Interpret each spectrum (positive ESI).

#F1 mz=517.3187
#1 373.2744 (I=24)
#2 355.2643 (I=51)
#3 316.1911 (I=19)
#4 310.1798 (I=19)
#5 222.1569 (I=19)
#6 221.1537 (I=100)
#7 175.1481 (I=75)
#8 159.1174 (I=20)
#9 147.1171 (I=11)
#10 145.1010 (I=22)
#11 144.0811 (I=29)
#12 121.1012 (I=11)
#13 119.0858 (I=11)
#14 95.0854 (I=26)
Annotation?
By mass alone: 145.1010 C11H13+, 144.0811 C10H10N+, 95.0854 C7H11+. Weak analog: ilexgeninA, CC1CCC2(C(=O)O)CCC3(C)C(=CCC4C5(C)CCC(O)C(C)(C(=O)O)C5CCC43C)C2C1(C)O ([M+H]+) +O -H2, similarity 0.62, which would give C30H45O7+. Retention time: 221 s.

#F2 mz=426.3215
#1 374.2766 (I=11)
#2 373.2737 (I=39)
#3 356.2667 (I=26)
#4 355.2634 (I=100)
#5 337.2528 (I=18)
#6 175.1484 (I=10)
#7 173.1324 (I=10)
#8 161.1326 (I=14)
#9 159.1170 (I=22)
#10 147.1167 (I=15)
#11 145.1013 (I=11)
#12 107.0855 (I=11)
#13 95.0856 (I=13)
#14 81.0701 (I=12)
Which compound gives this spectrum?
Assigned ions: 373.2737 C24H37O3+, 355.2634 C24H35O2+, 159.1170 C12H15+. Likely Muricholic acid, CC(CCC(=O)O)C1CCC2C3C(O)C(O)C4CC(O)CCC4(C)C3CCC12C (C24H40O5, [M+NH4]+). Class: Steroids and steroid derivatives. (p = 0.72). Retention time: 234 s.
Chance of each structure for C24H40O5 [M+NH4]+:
  Muricholic acid, CC(CCC(=O)O)C1CCC2C3C(O)C(O)C4CC(O)CCC4(C)C3CCC12C, p=0.72
  CC(CCC(=O)O)C1CCC2C3C(O)CC4CC(O)CCC4(C)C3C(O)CC12C, p=0.05
  none of these, p=0.23

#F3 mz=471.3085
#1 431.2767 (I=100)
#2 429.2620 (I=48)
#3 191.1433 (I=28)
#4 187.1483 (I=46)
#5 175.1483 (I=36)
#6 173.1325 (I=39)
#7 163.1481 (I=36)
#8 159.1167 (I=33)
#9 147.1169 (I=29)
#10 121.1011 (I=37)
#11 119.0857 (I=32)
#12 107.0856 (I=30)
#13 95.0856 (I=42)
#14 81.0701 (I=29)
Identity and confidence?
Precursor loses C3H6 to 429.2620. C29H43O5+; most likely C29H42O5 as [M+H]+. No structure assigned. This scan alone may not settle the call. (p = 0.75). Retention time: 242 s.

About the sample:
Source: Mus musculus
Instrument: Q Exactive
Preparation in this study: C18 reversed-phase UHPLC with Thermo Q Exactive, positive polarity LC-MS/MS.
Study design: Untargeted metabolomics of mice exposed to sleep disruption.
Strain: C57BL/6N
Treatment: sleep disruption (group not specified)
Method: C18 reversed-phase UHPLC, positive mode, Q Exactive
Dataset: ONR MouseStudy
Tags: Sleep disruption
Accession: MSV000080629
